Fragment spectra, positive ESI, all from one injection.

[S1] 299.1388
71.0486 21 C4H7O+
135.0821 25
181.0861 21 C10H13O3+
182.0792 24
197.0780 21
198.0747 20
198.1153 52 C13H14N2+•
207.0811 20 C15H11O+ loss of C2H8N2O2
211.0842 30
211.1213 23 C14H15N2+ loss of C3H4O3
212.1064 43 C14H14NO+ loss of C3H5NO2
212.1293 97
213.1056 21
215.1775 28
225.1010 121 C14H13N2O+ loss of C3H6O2
226.1097 34
233.1051 25 C16H13N2+ loss of CH6O3
238.1190 29
239.1165 85 C15H15N2O+ loss of C2H4O2
240.1213 70
242.1083 21
254.1144 22
256.1233 58
257.1266 66 C15H17N2O2+ loss of C2H2O
271.1435 429 C16H19N2O2+ loss of CO
282.1128 49 C17H16NO3+ loss of NH3
284.1137 106 C16H16N2O3+•
299.1378 999 C17H19N2O3+ precursor
What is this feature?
Composition C17H19N2O3+; not identified further. A better scan would help confirm this. Estimated probability 0.97.

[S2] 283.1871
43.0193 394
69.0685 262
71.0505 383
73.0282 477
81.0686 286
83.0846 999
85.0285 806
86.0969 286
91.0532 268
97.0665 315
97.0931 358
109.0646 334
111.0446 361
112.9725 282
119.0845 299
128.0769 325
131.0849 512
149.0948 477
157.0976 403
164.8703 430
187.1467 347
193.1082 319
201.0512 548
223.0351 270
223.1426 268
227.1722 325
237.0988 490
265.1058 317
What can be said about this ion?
Small ions: 86.0969 C5H12N+, 83.0846 C6H11+, 73.0282 C3H5O2+, 69.0685 C5H9+. Possible markers: 86.0969 (leucine or isoleucine immonium).

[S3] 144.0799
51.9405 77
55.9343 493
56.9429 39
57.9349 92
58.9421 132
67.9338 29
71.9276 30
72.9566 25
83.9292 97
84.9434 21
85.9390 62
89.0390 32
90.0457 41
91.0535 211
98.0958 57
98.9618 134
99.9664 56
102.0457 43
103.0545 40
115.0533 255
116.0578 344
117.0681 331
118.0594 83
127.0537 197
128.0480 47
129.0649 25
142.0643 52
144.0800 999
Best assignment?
Composition C10H10N+; not identified further.

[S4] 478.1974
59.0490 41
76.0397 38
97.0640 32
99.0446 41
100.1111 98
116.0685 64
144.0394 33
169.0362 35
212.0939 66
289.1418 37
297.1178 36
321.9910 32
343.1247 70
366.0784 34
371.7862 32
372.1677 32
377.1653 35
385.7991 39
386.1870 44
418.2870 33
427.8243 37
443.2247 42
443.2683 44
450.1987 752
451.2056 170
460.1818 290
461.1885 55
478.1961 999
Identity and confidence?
Small ions: 100.1111 C6H14N+, 99.0446 C5H7O2+, 76.0397 C2H6NO2+, 59.0490 C3H7O+.

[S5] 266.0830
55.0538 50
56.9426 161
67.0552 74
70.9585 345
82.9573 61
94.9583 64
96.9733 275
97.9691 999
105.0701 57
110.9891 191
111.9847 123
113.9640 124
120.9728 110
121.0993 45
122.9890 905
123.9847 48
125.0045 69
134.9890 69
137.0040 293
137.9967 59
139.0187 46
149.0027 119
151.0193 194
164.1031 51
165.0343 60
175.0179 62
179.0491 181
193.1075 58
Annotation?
Small ions: 105.0701 C8H9+, 67.0552 C5H7+, 55.0538 C4H7+.

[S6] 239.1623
68.9815 226
69.0700 999 C5H9+
79.0531 284 C6H7+
85.0616 176
93.0703 180 C7H9+
95.0824 252
105.0658 219
107.0837 519
109.0652 145 C7H9O+
109.1000 430 C8H13+
112.9804 175
113.0589 241 C6H9O2+
117.0679 369
119.0149 173
119.0861 460 C9H11+
121.1000 249 C9H13+
123.0805 437 C8H11O+
129.0691 183 C10H9+
135.1199 242
137.0912 243
151.1474 203 C11H19+ loss of C3H4O3
167.8581 165
168.8657 142
174.1040 201 C12H14O+•
178.9180 154
211.1029 171
223.0798 250
224.1016 204
Which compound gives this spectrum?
Tentative composition C14H23O3+. Estimated probability 0.55.

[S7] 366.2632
43.0554 48 C3H7+
55.0544 50 C4H7+
60.0817 260 C3H10N+
67.0547 116 C5H7+
69.0704 130 C5H9+
81.0702 100 C6H9+
83.0851 39
84.0517 32
85.0286 999 C4H5O2+
93.0699 191 C7H9+
95.0847 77 C7H11+
107.0509 78
107.0845 38
111.1183 36
119.0839 44
120.0804 29
121.1017 65 C9H13+
124.9361 44
131.0853 34
142.9465 186
144.1014 37
149.0887 40
163.1481 81 C12H19+
177.1652 28
187.1441 35
209.0830 37
323.1753 39
366.2609 710 C21H36NO4+ precursor
What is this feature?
Tentatively the lipid CAR 14:3 (C21H35NO4, [M+H]+). Estimated probability 0.65.

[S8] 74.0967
42.0334 102
44.0499 147 C2H6N+ loss of C2H6
44.1818 30
45.0336 92
45.0591 77
46.0662 999 C2H8N+ loss of C2H4
46.2574 31
56.9349 161
74.0955 173 C4H12N+ precursor
What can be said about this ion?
Tentative composition C4H12N+. Estimated probability 0.50.

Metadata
Source: Homo sapiens
Acquired on: 6545 Q-TOF LC/MS
Study: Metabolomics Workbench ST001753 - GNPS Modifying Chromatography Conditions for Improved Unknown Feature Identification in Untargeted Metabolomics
Tags: GNPS
MassIVE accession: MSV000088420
